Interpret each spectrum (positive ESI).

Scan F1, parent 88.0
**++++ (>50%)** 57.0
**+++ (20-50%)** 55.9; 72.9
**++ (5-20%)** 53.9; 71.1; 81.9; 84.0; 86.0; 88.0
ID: Reads as inorganic or metal-containing ion. This scan alone may not settle the call. Retention 4.9 min.

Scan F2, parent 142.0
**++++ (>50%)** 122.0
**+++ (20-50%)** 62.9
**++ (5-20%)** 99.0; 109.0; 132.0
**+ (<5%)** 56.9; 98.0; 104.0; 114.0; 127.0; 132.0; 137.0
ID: Reads as inorganic or metal-containing ion. Retention 13.5 min.

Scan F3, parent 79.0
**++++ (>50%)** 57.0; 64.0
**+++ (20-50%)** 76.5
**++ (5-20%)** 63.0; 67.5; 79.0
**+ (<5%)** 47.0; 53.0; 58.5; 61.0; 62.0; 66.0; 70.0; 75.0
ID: C2H7OS+; most likely C2H6OS as [M+H]+. No structure assigned. Retention 5.1 min.

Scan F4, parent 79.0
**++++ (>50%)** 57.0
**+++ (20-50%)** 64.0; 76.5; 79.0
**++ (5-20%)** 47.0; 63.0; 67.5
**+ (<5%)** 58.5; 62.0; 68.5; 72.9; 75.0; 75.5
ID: Composition C2H7OS+; not identified further. Retention 5.8 min.

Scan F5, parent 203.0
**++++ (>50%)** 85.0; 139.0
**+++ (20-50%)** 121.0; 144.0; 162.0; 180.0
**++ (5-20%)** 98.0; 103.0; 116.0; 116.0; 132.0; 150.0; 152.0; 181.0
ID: Reads as calcium adduct ion (CaC8H12O2Na+). Retention 8.2 min.

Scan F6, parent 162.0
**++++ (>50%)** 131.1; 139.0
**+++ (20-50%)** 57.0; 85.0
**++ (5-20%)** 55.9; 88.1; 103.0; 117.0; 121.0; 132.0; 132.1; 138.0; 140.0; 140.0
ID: Reads as inorganic or metal-containing ion. This scan alone may not settle the call. Retention 5.2 min.

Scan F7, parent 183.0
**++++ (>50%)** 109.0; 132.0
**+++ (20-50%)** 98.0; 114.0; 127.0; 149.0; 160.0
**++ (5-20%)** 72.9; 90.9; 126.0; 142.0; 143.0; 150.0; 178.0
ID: Reads as inorganic or metal-containing ion. Retention 15.0 min.

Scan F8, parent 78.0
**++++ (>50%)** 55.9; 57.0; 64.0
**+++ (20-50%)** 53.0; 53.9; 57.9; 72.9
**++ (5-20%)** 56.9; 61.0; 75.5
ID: Reads as inorganic or metal-containing ion. Retention 16.0 min.

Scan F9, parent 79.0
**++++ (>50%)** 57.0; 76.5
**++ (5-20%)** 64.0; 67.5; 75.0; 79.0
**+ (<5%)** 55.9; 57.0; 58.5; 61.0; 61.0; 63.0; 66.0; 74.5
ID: Composition C2H7OS+; not identified further. Retention 7.3 min.

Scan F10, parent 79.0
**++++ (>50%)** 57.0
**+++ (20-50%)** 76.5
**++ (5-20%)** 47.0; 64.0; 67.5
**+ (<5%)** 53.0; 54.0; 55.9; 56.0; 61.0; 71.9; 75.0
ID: C2H7OS+; most likely C2H6OS as [M+H]+. No structure assigned. Retention 8.2 min.

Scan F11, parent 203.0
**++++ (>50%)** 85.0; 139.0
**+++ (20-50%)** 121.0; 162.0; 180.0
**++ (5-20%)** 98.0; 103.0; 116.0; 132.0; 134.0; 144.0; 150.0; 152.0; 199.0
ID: Reads as calcium adduct ion (CaC8H12O2Na+). Retention 7.4 min.

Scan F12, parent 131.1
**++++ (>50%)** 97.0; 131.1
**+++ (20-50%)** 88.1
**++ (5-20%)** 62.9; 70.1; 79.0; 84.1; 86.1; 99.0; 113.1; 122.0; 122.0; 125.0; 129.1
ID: Ion formula probably C6H15N2O+. Retention 5.5 min.

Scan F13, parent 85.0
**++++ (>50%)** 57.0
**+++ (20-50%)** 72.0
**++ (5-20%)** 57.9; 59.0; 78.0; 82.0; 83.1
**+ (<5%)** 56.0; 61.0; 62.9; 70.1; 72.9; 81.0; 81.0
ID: Reads as inorganic or metal-containing ion. Retention 7.9 min.

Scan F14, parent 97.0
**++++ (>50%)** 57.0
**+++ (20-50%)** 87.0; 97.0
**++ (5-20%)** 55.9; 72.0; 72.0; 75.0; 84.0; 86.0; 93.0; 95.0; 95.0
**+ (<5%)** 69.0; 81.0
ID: Reads as calcium adduct ion (CaC4H9+). Retention 7.4 min.

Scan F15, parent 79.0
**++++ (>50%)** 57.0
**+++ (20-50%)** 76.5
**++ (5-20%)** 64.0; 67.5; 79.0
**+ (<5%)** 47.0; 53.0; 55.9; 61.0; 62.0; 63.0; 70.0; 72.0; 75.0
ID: C2H7OS+; most likely C2H6OS as [M+H]+. No structure assigned. Retention 7.1 min.

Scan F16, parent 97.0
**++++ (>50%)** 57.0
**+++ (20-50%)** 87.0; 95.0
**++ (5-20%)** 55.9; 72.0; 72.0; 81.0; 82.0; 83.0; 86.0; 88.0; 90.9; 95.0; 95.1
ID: Reads as calcium adduct ion (CaC4H9+). Retention 5.9 min.

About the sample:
Organism: Psiadia lucida
Preparation in this study: Plant extracts in hexane or methanol; LC-MS/MS with collision energies of 20 and 40 eV; different injection volumes.
Extract: hexane extract
Study: LC-MS/MS analysis of Psiadia lucida from Madagascar
Repository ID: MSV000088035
